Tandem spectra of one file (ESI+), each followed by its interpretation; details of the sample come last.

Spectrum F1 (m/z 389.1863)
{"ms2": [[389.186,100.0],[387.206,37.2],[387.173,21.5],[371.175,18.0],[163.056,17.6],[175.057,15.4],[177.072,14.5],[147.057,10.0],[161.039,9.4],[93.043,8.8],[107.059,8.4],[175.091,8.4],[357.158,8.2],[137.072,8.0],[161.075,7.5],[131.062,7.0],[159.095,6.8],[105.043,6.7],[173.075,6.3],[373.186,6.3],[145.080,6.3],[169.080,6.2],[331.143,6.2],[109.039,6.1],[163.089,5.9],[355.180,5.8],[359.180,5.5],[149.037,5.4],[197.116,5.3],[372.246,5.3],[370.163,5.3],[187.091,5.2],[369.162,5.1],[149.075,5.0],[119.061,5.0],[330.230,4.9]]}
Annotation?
Ion formula probably C24H25N2O3+. A better scan would help confirm this. Eluted at 2.1 min.

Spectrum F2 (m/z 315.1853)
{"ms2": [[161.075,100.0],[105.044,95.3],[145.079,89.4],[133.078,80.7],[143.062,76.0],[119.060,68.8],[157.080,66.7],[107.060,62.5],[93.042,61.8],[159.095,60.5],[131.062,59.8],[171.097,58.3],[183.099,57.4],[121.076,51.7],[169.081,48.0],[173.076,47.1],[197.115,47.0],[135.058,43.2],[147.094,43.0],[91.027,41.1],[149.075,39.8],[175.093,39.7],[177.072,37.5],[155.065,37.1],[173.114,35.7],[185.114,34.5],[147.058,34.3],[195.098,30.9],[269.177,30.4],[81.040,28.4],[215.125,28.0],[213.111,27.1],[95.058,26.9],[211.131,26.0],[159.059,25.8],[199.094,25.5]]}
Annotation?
Low-mass fragments fit 119.060 C7H7N2+. Eluted at 2.1 min.

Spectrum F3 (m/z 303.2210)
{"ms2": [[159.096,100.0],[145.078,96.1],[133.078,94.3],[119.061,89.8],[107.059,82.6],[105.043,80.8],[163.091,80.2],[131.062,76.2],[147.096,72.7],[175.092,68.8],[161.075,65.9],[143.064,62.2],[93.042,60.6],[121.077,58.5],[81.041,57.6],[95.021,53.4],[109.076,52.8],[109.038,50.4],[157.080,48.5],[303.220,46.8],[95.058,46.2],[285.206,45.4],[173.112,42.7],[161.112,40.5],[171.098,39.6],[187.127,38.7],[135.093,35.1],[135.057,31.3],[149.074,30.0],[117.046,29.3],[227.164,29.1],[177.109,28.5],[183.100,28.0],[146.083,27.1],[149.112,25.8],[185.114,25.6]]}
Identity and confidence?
No annotation. Eluted at 1.9 min.

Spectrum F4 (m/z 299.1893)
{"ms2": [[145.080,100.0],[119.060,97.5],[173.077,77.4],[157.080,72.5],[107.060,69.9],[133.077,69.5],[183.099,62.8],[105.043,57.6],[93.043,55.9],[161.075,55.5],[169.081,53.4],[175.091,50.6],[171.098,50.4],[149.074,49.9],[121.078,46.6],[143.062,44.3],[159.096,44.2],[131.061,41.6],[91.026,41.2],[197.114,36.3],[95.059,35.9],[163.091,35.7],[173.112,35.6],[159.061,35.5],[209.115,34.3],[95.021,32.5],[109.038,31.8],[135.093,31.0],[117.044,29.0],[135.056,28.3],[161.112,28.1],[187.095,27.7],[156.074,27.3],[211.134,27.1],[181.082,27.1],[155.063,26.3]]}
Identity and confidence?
Unassigned. Eluted at 2.0 min.

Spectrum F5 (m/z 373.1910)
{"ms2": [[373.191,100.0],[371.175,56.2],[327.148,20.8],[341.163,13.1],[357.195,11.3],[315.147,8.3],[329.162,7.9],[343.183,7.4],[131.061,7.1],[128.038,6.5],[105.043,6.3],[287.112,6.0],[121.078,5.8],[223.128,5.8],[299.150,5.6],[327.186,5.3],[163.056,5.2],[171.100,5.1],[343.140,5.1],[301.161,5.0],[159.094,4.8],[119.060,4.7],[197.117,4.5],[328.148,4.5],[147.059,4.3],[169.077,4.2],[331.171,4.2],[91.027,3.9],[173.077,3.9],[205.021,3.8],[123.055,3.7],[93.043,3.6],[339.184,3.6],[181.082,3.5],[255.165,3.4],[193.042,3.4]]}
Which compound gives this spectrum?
Ion formula probably C24H25N2O2+. A better scan would help confirm this. Eluted at 1.9 min.

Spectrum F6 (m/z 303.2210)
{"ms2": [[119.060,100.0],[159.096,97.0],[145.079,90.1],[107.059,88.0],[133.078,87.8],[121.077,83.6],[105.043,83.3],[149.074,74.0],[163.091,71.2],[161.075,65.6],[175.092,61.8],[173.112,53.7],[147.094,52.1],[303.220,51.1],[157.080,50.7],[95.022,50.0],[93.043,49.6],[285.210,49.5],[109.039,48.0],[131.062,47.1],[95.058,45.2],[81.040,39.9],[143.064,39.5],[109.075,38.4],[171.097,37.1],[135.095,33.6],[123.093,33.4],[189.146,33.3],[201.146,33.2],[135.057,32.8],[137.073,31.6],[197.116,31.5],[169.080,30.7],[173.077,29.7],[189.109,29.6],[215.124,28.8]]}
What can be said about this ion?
Losses from the precursor: H2O to 285.210. Eluted at 1.9 min.

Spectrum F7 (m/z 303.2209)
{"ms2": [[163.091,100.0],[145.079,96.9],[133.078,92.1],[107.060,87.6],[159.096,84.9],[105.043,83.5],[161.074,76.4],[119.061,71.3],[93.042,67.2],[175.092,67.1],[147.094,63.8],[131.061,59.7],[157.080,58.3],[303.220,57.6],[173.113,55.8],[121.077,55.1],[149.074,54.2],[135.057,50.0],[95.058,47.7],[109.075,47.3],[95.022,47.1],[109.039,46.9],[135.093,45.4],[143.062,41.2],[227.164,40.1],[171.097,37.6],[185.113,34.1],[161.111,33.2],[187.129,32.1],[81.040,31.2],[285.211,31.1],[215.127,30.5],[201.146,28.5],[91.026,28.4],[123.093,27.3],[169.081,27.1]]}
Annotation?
No confident match or formula. Eluted at 1.9 min.

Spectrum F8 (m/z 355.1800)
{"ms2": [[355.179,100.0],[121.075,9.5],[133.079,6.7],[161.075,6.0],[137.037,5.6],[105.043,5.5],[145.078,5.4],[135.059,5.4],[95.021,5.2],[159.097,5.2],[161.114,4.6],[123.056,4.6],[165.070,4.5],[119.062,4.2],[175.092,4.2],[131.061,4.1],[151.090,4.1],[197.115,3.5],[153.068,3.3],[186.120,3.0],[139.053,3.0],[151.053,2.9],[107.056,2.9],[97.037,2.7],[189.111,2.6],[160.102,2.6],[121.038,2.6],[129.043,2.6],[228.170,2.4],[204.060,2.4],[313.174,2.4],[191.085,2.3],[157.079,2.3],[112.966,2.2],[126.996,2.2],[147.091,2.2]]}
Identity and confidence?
Low-mass fragments fit 123.056 C6H7N2O+. Eluted at 2.1 min.

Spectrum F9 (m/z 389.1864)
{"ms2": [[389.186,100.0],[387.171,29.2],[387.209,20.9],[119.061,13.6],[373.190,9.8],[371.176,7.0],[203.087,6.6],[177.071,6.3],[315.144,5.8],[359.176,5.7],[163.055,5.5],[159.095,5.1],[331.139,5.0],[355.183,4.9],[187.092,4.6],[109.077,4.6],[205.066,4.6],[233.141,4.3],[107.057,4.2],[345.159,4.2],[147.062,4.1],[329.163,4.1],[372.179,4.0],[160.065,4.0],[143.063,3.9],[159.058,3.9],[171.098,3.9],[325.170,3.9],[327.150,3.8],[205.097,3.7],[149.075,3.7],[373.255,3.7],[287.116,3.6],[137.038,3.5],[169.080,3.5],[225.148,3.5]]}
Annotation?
Ion formula probably C24H25N2O3+. A better scan would help confirm this. Eluted at 2.0 min.

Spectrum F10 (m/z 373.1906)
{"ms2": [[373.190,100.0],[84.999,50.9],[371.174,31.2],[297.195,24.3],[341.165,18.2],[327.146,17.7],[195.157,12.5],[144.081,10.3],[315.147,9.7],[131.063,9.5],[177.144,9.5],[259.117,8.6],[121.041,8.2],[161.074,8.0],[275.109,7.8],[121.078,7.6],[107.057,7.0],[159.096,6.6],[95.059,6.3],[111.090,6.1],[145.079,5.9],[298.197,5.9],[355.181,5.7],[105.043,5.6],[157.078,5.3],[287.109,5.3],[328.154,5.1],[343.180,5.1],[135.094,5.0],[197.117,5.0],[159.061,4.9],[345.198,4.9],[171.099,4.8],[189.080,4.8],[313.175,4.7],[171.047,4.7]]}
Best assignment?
Ion formula probably C24H25N2O2+. A better scan would help confirm this. Eluted at 2.0 min.

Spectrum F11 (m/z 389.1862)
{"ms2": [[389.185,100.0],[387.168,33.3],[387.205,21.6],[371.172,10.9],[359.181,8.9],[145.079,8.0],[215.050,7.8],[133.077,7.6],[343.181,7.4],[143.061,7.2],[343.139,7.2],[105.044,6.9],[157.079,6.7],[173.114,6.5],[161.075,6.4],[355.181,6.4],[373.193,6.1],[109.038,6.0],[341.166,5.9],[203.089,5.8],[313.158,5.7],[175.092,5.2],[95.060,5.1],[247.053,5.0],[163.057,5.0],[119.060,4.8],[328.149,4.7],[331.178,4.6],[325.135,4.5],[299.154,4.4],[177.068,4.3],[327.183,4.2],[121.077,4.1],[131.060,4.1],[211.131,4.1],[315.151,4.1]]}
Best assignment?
Ion formula probably C24H25N2O3+. A better scan would help confirm this. Eluted at 2.0 min.

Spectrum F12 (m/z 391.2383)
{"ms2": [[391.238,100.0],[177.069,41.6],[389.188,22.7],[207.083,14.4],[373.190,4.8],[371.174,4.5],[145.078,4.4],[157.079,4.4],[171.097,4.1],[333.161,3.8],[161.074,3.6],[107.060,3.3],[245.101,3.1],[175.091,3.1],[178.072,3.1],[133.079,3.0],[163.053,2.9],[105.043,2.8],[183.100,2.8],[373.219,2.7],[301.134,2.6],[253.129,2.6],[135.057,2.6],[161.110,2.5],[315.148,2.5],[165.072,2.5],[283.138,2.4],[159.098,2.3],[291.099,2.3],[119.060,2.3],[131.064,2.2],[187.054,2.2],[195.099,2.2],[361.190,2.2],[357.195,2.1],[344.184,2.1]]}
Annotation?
Low-mass fragments fit 119.060 C7H7N2+, 107.060 C6H7N2+. Eluted at 1.9 min.

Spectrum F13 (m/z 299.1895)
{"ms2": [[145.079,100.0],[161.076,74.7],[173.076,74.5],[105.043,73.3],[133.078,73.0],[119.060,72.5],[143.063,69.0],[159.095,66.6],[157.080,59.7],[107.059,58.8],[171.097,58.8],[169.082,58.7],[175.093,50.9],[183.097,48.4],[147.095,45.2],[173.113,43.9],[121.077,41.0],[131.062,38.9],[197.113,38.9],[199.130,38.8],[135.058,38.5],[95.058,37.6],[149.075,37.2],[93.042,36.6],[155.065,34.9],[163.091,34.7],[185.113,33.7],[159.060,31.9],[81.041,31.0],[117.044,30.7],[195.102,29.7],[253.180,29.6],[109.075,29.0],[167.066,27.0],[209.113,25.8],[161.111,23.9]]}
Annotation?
Unknown. Eluted at 2.0 min.

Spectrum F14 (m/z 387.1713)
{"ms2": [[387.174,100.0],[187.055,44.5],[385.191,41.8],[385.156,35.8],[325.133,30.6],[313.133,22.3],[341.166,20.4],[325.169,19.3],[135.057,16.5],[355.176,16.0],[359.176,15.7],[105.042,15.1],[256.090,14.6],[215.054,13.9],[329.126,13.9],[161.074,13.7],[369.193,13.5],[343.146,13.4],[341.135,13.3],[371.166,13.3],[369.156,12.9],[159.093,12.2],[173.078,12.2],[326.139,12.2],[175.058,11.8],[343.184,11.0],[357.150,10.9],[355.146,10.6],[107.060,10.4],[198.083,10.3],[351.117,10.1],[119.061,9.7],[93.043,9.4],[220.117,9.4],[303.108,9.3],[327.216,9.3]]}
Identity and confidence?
Ion formula probably C24H23N2O3+. Eluted at 2.0 min.

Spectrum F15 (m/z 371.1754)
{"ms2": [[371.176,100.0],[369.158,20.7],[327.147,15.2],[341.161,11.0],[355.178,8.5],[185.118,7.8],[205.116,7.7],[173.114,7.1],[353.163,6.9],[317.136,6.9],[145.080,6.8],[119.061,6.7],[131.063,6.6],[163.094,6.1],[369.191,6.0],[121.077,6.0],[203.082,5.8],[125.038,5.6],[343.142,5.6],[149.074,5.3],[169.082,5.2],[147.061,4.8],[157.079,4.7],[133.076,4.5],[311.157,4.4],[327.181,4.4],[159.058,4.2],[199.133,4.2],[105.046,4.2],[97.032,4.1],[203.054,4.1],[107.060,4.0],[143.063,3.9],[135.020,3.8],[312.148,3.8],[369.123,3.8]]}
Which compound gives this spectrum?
Losses from the precursor: C2H4 to 343.142. Low-mass fragments fit 119.061 C7H7N2+, 107.060 C6H7N2+. Eluted at 1.9 min.

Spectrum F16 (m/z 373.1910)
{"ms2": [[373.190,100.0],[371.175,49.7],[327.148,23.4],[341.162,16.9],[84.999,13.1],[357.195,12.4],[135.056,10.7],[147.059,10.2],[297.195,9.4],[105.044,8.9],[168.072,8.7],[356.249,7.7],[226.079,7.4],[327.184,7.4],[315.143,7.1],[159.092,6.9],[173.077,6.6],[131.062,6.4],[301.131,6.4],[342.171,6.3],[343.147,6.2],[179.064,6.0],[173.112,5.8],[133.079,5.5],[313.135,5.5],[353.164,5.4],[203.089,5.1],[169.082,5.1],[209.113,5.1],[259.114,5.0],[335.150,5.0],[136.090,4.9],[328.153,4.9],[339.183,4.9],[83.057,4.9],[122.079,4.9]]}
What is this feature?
Ion formula probably C24H25N2O2+. A better scan would help confirm this. Eluted at 2.0 min.

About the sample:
Organism or sample type: Sarcophyton glaucum
Instrument: maXis
Extract: dichloromethane-methanol (1:1)
Latitude and longitude as deposited: 7.26 N, 134.52 E
Setting: Short Drop-Off, outer slope
Material: soft coral crude extract
Strain: S. glaucum clade D
Method: C18 reverse phase, ESI positive, maXis
Dataset: Sarcophyton coral samples from Palau
Accession: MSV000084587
